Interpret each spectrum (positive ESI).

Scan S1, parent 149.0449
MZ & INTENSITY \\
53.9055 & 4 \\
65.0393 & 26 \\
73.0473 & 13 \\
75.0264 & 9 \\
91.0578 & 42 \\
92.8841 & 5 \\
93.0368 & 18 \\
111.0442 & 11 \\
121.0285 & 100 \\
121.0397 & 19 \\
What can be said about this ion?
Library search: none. No formula scored well. Low-mass fragments fit 121.0397 C6H5N2O+, 111.0442 C6H7O2+. It comes off at 5.6 min.

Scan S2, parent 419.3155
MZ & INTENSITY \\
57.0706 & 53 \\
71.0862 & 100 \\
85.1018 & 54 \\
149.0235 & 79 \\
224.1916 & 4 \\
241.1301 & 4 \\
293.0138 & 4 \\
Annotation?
Ion C26H43O4+, likely [M+H]+ of C26H42O4; structure open. Likely class: Benzene and substituted derivatives. (p = 0.98). It comes off at 5.6 min.
Peaks:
  57.0706 C4H9+
  71.0862 C5H11+
  85.1018 C6H13+
  149.0235 C8H5O3+
Structure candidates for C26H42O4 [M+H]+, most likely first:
  Diisononyl phthalate, CC(C)CCCCCCOC(=O)c1ccccc1C(=O)OCCCCCCC(C)C 30%
  Bis(3,5,5-trimethylhexyl) phthalate, CC(CCOC(=O)c1ccccc1C(=O)OCCC(C)CC(C)(C)C)CC(C)(C)C 5%
  bis(2,4-dimethylheptyl) benzene-1,2-dicarboxylate, CCCC(C)CC(C)COC(=O)c1ccccc1C(=O)OCC(C)CC(C)CCC 3%
  none of these 62%

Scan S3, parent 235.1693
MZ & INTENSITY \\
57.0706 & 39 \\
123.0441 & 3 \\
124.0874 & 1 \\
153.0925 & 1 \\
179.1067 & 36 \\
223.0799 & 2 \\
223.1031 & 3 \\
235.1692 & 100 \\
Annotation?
[M+H]+ of C15H22O2, probably 3,5-Ditert-butyl-4-hydroxybenzaldehyde, CC(C)(C)c1cc(C=O)cc(C(C)(C)C)c1O. (p = 0.88). It comes off at 5.7 min.
Peaks:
  57.0706 C4H9+
  123.0441 C7H7O2+
  179.1067 C11H15O2+
  235.1692 C15H23O2+ (precursor)
Structure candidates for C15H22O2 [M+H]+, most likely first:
  3,5-Ditert-butyl-4-hydroxybenzaldehyde, CC(C)(C)c1cc(C=O)cc(C(C)(C)C)c1O 88%
  3,5-Di-tert-butylsalicylaldehyde, CC(C)(C)c1cc(C=O)c(O)c(C(C)(C)C)c1 6%
  none of these 6%

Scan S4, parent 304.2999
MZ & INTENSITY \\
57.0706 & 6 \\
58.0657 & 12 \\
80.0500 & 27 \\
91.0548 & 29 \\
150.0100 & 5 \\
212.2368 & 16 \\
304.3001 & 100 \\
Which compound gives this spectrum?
Tentatively Benzododecinium, CCCCCCCCCCCC[N+](C)(C)Cc1ccccc1 or a related isomer (C21H38N, [M]+). (p = 0.70). It comes off at 5.8 min.
Peaks:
  57.0706 C4H9+
  58.0657 C3H8N+
  80.0500 C5H6N+
  91.0548 C7H7+
  304.3001 C21H38N+ (precursor)
Structure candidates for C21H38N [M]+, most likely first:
  Benzododecinium, CCCCCCCCCCCC[N+](C)(C)Cc1ccccc1 70%
  Cetylpyridinium, CCCCCCCCCCCCCCCC[n+]1ccccc1 6%
  none of these 24%

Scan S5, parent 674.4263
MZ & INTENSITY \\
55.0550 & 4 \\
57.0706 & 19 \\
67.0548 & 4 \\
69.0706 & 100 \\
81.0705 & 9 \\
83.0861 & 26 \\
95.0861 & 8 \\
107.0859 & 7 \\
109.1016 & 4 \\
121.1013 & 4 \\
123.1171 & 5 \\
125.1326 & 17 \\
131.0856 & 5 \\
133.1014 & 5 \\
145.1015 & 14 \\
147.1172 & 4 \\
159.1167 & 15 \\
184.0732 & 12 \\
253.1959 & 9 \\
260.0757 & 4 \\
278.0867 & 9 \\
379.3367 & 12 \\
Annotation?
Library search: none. Formula candidates: C38H60NO9+ 0.63. The first would be C38H59NO9 as [M+H]+. Assuming C38H60NO9+: fragments: 379.3367 C28H43+, 253.1959 C19H25+, 159.1167 C12H15+, 147.1172 C11H15+, 145.1015 C11H13+, 133.1014 C10H13+, 131.0856 C10H11+, 125.1326 C9H17+, 123.1171 C9H15+, 109.1016 C8H13+, 107.0859 C8H11+, 95.0861 C7H11+, 83.0861 C6H11+, 81.0705 C6H9+, 69.0706 C5H9+, 67.0548 C5H7+, 57.0706 C4H9+, 55.0550 C4H7+. It comes off at 5.8 min.

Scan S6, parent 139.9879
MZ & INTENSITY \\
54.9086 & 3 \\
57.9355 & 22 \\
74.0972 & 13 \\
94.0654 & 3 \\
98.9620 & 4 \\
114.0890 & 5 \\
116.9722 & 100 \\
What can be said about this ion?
Likely inorganic or metal-containing ion. (p = 0.80). It comes off at 5.8 min.

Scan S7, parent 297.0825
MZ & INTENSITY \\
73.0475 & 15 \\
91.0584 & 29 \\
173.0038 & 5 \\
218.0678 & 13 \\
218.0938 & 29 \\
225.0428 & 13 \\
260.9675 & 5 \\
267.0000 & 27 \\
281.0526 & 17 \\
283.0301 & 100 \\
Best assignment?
Likely iron adduct ion: FeC10H25O4S+. (p = 0.68). It comes off at 5.8 min.

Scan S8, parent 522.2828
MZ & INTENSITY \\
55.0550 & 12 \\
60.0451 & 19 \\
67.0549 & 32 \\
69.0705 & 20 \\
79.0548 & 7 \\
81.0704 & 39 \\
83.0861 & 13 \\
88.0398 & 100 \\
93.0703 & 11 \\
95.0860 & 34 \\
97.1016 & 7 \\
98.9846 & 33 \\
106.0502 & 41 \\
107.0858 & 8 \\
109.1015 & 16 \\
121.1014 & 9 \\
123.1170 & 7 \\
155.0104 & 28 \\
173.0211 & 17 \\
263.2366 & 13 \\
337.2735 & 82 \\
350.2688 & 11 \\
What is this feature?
A weak lead: LPS 18:2, C24H44NO9P, [M+H]+. (p = 0.66). It comes off at 5.8 min.
Peaks:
  55.0550 C4H7+
  60.0451 C2H6NO+
  67.0549 C5H7+
  69.0705 C5H9+
  79.0548 C6H7+
  81.0704 C6H9+
  83.0861 C6H11+
  88.0398 C3H6NO2+
  93.0703 C7H9+
  95.0860 C7H11+
  97.1016 C7H13+
  98.9846 H4O4P+
  106.0502 C3H8NO3+
  107.0858 C8H11+
  109.1015 C8H13+
  121.1014 C9H13+
  123.1170 C9H15+
  155.0104 C3H8O5P+
  173.0211 C3H10O6P+

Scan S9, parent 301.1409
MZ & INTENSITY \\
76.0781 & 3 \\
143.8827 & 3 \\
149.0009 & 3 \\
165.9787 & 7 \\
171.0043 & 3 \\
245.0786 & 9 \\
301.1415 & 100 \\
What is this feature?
Ion C16H22NaO4+, likely [M+Na]+ of C16H22O4; structure open. It comes off at 5.8 min.

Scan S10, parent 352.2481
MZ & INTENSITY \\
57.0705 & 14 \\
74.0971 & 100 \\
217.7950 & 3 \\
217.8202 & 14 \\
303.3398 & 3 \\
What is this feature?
Tentative composition C20H34NO4+. (p = 0.86). It comes off at 5.8 min.
Peaks:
  57.0705 C4H9+
  74.0971 C4H12N+

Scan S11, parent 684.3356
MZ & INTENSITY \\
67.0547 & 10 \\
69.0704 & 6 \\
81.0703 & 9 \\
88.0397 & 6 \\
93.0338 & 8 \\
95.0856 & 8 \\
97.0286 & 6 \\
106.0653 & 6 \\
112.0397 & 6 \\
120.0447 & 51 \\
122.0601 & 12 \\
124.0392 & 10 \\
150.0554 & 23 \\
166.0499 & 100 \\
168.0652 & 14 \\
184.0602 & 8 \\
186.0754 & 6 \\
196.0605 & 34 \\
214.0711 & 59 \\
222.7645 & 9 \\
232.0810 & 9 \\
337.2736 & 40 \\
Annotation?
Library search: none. No formula scored well. Low-mass fragments fit 124.0392 C6H6NO2+, 122.0601 C7H8NO+, 112.0397 C5H6NO2+, 106.0653 C7H8N+, 97.0286 C5H5O2+, 95.0856 C7H11+, 93.0338 C6H5O+, 88.0397 C3H6NO2+, 81.0703 C6H9+, 69.0704 C5H9+, 67.0547 C5H7+. It comes off at 5.9 min.

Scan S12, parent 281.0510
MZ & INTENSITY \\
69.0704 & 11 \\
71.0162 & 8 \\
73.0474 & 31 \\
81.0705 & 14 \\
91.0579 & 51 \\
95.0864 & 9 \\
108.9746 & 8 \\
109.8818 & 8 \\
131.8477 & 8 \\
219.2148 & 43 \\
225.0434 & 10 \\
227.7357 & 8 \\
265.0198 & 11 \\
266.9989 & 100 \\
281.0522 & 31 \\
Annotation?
Likely siloxane background ion. (p = 0.95). It comes off at 5.9 min.

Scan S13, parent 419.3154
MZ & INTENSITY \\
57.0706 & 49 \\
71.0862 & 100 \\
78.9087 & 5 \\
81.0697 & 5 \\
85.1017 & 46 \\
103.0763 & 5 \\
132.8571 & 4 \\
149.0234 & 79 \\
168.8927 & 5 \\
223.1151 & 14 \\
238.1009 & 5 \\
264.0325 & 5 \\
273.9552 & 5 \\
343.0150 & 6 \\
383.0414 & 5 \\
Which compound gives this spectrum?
Ion C26H43O4+, likely [M+H]+ of C26H42O4; structure open. Likely class: Benzene and substituted derivatives. (p = 0.96). It comes off at 5.9 min.
Peaks:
  57.0706 C4H9+
  71.0862 C5H11+
  81.0697 C6H9+
  85.1017 C6H13+
  103.0763 C5H11O2+
  149.0234 C8H5O3+
Structure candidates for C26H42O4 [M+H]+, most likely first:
  Diisononyl phthalate, CC(C)CCCCCCOC(=O)c1ccccc1C(=O)OCCCCCCC(C)C 30%
  Bis(3,5,5-trimethylhexyl) phthalate, CC(CCOC(=O)c1ccccc1C(=O)OCCC(C)CC(C)(C)C)CC(C)(C)C 5%
  bis(2,4-dimethylheptyl) benzene-1,2-dicarboxylate, CCCC(C)CC(C)COC(=O)c1ccccc1C(=O)OCC(C)CC(C)CCC 3%
  none of these 62%

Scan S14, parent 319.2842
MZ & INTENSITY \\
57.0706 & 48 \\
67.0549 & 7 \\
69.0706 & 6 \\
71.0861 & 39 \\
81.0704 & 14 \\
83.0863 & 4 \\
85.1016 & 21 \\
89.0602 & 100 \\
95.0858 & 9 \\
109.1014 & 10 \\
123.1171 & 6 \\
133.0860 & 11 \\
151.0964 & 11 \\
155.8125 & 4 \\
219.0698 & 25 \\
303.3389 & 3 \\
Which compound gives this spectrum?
[M+H]+ of C18H38O4; probably Triethylene Glycol Monododecyl Ether, CCCCCCCCCCCCOCCOCCOCCO or a near isomer. (p = 0.75). It comes off at 6.0 min.
Peaks:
  57.0706 C4H9+
  67.0549 C5H7+
  69.0706 C5H9+
  71.0861 C5H11+
  81.0704 C6H9+
  85.1016 C6H13+
  95.0858 C7H11+
  109.1014 C8H13+
  123.1171 C9H15+
  151.0964 C6H15O4+
Structure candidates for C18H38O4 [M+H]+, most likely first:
  Triethylene Glycol Monododecyl Ether, CCCCCCCCCCCCOCCOCCOCCO 75%
  none of these 25%

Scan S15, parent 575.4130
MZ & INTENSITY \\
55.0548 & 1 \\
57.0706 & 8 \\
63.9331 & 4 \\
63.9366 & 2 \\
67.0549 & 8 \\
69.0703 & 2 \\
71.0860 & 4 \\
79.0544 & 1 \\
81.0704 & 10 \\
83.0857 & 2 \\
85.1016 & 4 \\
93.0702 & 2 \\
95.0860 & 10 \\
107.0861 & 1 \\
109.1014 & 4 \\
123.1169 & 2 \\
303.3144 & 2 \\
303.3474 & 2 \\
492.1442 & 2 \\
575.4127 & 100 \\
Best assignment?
Tentative composition C29H60NaO9+. Likely class: Organooxygen compounds. This ion alone may not settle the call. (p = 0.81). It comes off at 6.0 min.
Peaks:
  55.0548 C4H7+
  57.0706 C4H9+
  67.0549 C5H7+
  69.0703 C5H9+
  71.0860 C5H11+
  79.0544 C6H7+
  81.0704 C6H9+
  83.0857 C6H11+
  85.1016 C6H13+
  93.0702 C7H9+
  95.0860 C7H11+
  107.0861 C8H11+
  109.1014 C8H13+
  123.1169 C9H15+
  575.4127 C29H60NaO9+ (precursor)

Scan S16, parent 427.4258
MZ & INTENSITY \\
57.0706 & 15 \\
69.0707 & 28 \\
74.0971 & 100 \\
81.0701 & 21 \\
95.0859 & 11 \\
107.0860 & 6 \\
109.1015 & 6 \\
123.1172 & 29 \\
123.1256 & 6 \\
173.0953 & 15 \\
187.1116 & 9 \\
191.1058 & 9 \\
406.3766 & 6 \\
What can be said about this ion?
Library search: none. Formula candidates: C26H55N2O2+ 0.48. Low-mass fragments fit 123.1172 C9H15+, 109.1015 C8H13+, 107.0860 C8H11+, 95.0859 C7H11+, 81.0701 C6H9+, 74.0971 C4H12N+. It comes off at 6.0 min.

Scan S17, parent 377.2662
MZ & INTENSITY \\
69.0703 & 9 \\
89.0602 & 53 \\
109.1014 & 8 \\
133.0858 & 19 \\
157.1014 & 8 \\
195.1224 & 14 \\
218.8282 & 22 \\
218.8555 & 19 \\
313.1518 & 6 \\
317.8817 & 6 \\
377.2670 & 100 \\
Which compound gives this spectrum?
A weak lead: MG 18:2, C21H38O4, [M+Na]+. This ion alone may not settle the call. (p = 0.54). It comes off at 6.0 min.
Peaks:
  69.0703 C5H9+
  109.1014 C8H13+
  157.1014 C12H13+
  377.2670 C21H38NaO4+ (precursor)

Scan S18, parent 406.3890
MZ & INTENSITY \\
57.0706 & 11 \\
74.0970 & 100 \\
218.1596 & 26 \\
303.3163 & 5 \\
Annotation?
Tentative composition C23H52NO4+. This scan alone may not settle the call. (p = 0.73). It comes off at 6.0 min.
Peaks:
  57.0706 C4H9+
  74.0970 C4H12N+

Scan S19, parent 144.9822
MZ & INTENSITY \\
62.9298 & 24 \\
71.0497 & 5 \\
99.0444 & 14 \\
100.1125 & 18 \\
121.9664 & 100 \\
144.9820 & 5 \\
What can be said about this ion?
Likely inorganic or metal-containing ion. (p = 0.80). It comes off at 6.1 min.

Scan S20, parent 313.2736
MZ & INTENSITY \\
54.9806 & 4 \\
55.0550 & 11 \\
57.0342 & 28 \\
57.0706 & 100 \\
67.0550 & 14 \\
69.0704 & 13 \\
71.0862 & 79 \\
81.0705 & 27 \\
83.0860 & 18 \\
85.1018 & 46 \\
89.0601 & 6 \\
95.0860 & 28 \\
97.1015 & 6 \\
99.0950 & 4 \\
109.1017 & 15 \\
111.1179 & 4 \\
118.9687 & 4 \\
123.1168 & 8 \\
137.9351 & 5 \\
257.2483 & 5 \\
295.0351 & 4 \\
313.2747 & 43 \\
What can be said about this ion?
Likely the lipid MG 16:0 (C19H38O4, [M+H-H2O]+). (p = 0.84). It comes off at 6.1 min.
Peaks:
  55.0550 C4H7+
  57.0342 C3H5O+
  57.0706 C4H9+
  67.0550 C5H7+
  69.0704 C5H9+
  71.0862 C5H11+
  81.0705 C6H9+
  83.0860 C6H11+
  85.1018 C6H13+
  95.0860 C7H11+
  97.1015 C7H13+
  109.1017 C8H13+
  111.1179 C8H15+
  123.1168 C9H15+
  257.2483 C16H33O2+
  313.2747 C19H37O3+ (precursor)

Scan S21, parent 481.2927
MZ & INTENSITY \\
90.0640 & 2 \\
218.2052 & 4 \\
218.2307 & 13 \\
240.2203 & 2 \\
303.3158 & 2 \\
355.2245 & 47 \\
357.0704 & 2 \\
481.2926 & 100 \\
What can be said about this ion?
Ion C28H42NaO5+, likely [M+Na]+ of C28H42O5; structure open. This scan alone may not settle the call. (p = 0.78). It comes off at 6.1 min.
Peaks:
  355.2245 C21H32NaO3+
  481.2926 C28H42NaO5+ (precursor)
Structure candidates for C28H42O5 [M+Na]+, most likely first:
  Chaxine B, CC(C)C(C)C=CC(C)C1CCC2C(=CC(=O)OC3(C)CCC(O)CC3=O)C(=O)CCC21C 16%
  none of these 84%

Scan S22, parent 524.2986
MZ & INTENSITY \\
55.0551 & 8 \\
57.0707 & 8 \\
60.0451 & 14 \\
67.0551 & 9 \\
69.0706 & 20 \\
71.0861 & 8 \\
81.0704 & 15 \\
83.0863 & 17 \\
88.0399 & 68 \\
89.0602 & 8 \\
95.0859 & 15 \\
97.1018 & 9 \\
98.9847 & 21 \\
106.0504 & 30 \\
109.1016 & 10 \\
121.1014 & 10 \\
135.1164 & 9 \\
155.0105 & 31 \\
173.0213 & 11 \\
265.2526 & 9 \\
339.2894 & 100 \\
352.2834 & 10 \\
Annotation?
Ion formula C24H47NO9P+; adduct and structure open. Likely class: Glycerophospholipids. (p = 1.00). It comes off at 6.2 min.
Peaks:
  55.0551 C4H7+
  57.0707 C4H9+
  60.0451 C2H6NO+
  67.0551 C5H7+
  69.0706 C5H9+
  71.0861 C5H11+
  81.0704 C6H9+
  83.0863 C6H11+
  88.0399 C3H6NO2+
  89.0602 C4H9O2+
  95.0859 C7H11+
  97.1018 C7H13+
  98.9847 H4O4P+
  106.0504 C3H8NO3+
  109.1016 C8H13+
  121.1014 C9H13+
  135.1164 C10H15+
  155.0105 C3H8O5P+
  173.0213 C3H10O6P+
  265.2526 C18H33O+

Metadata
Listed for the study as a whole: Botrytis cinerea, Bacillus subtilis
Instrument: Q Exactive HF
Study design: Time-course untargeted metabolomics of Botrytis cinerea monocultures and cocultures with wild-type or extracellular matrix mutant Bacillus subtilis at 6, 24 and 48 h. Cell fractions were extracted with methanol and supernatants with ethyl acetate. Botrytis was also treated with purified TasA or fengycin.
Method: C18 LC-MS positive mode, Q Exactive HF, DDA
Dataset: Botrytis-Bacillus - Interaction
